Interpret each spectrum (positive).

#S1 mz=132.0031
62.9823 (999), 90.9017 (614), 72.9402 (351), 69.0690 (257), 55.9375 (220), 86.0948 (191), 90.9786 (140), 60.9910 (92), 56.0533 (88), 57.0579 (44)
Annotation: Reads as inorganic or metal-containing ion. tR 1251 s.

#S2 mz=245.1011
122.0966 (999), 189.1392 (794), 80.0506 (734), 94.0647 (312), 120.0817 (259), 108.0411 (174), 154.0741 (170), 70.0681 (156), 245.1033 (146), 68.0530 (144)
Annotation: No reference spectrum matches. Formula: undetermined. Low-mass fragments fit 122.0966 C8H12N+, 120.0817 C8H10N+, 94.0647 C6H8N+, 80.0506 C5H6N+. Commonly read as 120.0817 (phenylalanine immonium), though other structures fit. tR 1252 s.

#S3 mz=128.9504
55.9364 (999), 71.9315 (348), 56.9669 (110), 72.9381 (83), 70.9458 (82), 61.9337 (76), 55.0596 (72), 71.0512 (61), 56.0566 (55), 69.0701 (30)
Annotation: Reads as inorganic or metal-containing ion. tR 1253 s.

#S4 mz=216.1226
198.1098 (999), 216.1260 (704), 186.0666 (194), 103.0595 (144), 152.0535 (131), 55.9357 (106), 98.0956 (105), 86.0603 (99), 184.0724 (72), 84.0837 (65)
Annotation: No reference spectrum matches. Formula: undetermined. Low-mass fragments fit 98.0956 C6H12N+, 86.0603 C4H8NO+. tR 1253 s.

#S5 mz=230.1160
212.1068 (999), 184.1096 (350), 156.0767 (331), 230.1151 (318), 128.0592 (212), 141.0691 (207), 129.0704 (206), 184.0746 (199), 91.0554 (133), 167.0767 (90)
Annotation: Ion formula probably C14H16NO2+. This spectrum alone may not be enough to confirm it. tR 1253 s.
Assigned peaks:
  91.0554: C7H7+
  129.0704: C10H9+
  141.0691: C11H9+ (loss of C3H7NO2)
  212.1068: C14H14NO+ (loss of H2O)

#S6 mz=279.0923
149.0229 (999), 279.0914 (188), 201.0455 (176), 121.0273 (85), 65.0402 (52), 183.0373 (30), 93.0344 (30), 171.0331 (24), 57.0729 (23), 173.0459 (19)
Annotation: Ion formula C18H16OP+; adduct and structure open. Some main peaks are unassigned, so the spectrum may be mixed. tR 1253 s.

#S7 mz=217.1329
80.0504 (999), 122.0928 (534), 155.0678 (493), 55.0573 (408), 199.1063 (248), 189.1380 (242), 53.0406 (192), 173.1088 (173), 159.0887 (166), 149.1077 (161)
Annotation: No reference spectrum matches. Formula: undetermined. Precursor loses CO to 189.1380. Low-mass fragments fit 149.1077 C9H13N2+, 80.0504 C5H6N+. tR 1254 s.

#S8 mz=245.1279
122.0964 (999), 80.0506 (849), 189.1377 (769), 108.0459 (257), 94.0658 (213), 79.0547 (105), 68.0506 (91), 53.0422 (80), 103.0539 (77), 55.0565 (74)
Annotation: Ion C14H17N2O2+, likely [M+H]+ of C14H16N2O2; structure open. This scan alone may not settle the call. tR 1254 s.
Assigned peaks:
  68.0506: C4H6N+
  79.0547: C6H7+
  80.0506: C5H6N+
  94.0658: C6H8N+
  103.0539: C8H7+
  122.0964: C8H12N+

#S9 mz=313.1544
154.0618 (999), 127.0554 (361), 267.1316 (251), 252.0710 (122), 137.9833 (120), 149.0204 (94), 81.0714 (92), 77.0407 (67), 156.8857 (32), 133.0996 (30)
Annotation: Ion formula probably C18H21N2O3+. tR 1255 s.
Assigned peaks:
  127.0554: C10H7+
  154.0618: C8H10O3+•

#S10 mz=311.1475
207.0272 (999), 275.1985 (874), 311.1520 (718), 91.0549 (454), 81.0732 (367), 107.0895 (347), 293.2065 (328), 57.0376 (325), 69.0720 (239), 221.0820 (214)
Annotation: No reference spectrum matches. Formula: undetermined. Low-mass fragments fit 91.0549 C7H7+. Commonly read as 91.0549 (benzyl or tropylium), though other structures fit. tR 1256 s.

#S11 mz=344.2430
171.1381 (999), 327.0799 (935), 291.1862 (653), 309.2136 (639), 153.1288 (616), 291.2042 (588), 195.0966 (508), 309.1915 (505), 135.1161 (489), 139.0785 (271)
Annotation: Ion formula probably C18H34NO5+. Some main peaks are unassigned, so the spectrum may be mixed. tR 1256 s.

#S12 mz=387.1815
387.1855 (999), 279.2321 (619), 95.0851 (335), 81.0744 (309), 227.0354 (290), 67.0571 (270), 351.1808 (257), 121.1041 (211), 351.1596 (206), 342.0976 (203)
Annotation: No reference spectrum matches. Formula: undetermined. tR 1258 s.

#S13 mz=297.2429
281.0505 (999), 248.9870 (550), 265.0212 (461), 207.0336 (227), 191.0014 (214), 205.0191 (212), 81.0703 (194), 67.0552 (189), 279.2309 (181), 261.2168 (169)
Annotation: Ion formula probably C18H33O3+. Some main peaks are unassigned, so the spectrum may be mixed. tR 1258 s.

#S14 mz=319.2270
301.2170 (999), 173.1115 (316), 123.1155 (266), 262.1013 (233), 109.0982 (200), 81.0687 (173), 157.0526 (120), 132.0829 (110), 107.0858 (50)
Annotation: Ion formula C20H31O3+; adduct and structure open. tR 1260 s.

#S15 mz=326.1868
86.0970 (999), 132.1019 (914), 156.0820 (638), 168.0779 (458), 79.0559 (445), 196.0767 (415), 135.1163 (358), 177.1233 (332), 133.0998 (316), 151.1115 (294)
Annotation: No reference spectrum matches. Formula candidates: C19H24N3O2+ (73% of fragment height). Low-mass fragments fit 156.0820 C11H10N+, 86.0970 C5H12N+. Commonly read as 86.0970 (leucine or isoleucine immonium), though other structures fit. tR 1260 s.

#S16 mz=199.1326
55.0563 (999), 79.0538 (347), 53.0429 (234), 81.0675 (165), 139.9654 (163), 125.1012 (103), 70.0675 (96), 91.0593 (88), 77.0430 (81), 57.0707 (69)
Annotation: Ion formula C11H19O3+; adduct and structure open. Some main peaks are unassigned, so the spectrum may be mixed. tR 1261 s.

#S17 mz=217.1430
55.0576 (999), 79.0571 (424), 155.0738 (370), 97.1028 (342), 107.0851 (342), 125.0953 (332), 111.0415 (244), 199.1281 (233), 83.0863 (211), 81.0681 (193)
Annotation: Ion formula C11H21O4+; adduct and structure open. This scan alone may not settle the call. Some main peaks are unassigned, so the spectrum may be mixed. tR 1262 s.

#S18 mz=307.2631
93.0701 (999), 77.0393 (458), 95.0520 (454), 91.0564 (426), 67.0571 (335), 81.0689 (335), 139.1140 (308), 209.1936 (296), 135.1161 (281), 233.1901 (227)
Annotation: Ion formula C20H35O2+; adduct and structure open. tR 1262 s.

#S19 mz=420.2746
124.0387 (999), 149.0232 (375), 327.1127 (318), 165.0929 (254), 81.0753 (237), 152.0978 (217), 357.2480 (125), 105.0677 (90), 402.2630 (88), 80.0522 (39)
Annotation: Ion formula probably C24H38NO5+. tR 1262 s.
Assigned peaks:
  124.0387: C6H6NO2+
  149.0232: C8H5O3+
  402.2630: C24H36NO4+ (loss of H2O)

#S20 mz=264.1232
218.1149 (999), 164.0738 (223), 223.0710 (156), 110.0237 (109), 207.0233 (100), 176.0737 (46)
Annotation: Ion formula probably C14H18NO4+. tR 1263 s.

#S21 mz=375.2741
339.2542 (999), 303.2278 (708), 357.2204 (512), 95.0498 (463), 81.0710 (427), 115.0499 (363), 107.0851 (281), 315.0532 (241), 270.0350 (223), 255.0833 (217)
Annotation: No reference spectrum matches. Formula: undetermined. Precursor loses 2 H2O to 339.2542. Low-mass fragments fit 115.0499 C4H7N2O2+, 95.0498 C6H7O+, 81.0710 C6H9+. tR 1264 s.

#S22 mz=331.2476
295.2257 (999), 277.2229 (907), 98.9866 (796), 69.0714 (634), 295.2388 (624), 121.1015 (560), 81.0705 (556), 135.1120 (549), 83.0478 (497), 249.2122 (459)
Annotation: Ion formula probably C18H35O5+. Some main peaks are unassigned, so the spectrum may be mixed. tR 1266 s.

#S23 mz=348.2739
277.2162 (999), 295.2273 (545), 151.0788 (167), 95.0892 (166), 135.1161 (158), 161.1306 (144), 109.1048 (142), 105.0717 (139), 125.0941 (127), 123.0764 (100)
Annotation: Ion formula probably C18H38NO5+. tR 1267 s.
Assigned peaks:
  135.1161: C10H15+
  277.2162: C18H29O2+ (loss of H9NO3)
  295.2273: C18H31O3+ (loss of 2 H2O + NH3)

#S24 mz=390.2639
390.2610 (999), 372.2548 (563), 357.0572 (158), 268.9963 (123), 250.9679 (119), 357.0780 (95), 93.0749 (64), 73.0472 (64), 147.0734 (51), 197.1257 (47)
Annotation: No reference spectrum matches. Formula candidates: C23H36NO4+ (21% of fragment height). Precursor loses H2O to 372.2548. tR 1267 s.

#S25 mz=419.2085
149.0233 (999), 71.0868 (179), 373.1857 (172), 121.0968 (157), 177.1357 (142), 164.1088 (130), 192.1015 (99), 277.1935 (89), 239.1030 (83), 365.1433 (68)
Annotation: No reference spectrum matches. Formula candidates: C21H28FN4O4+ (82% of fragment height). Low-mass fragments fit 121.0968 C4H13N2O2+, 71.0868 C5H11+. tR 1268 s.

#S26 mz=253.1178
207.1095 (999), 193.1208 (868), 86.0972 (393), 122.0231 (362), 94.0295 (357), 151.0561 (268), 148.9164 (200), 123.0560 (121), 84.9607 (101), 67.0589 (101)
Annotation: Ion formula probably C12H17N2O4+. tR 1269 s.

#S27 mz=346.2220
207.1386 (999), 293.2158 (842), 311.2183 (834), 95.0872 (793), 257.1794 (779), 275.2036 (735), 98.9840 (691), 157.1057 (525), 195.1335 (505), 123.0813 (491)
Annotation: Ion formula probably C17H32NO6+. This spectrum alone may not be enough to confirm it. Some main peaks are unassigned, so the spectrum may be mixed. tR 1270 s.

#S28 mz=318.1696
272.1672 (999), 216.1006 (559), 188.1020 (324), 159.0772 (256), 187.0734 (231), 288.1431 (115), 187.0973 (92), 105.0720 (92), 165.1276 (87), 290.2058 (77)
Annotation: Ion formula probably C18H24NO4+. This scan alone may not settle the call. tR 1272 s.

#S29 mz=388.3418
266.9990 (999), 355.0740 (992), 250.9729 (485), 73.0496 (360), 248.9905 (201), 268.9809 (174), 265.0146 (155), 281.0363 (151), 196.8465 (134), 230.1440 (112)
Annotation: Reads as siloxane background ion. tR 1273 s.

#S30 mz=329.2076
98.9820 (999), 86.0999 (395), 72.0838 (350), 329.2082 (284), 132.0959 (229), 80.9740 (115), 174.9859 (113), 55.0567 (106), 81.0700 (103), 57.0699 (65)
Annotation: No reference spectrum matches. Formula: undetermined. Low-mass fragments fit 81.0700 C6H9+, 57.0699 C4H9+. tR 1273 s.

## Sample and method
Source given for the study: vinegar
Instrument: Agilent 5977B,  TripleTOF5600
Sample metadata: material: commercial vinegar
Study: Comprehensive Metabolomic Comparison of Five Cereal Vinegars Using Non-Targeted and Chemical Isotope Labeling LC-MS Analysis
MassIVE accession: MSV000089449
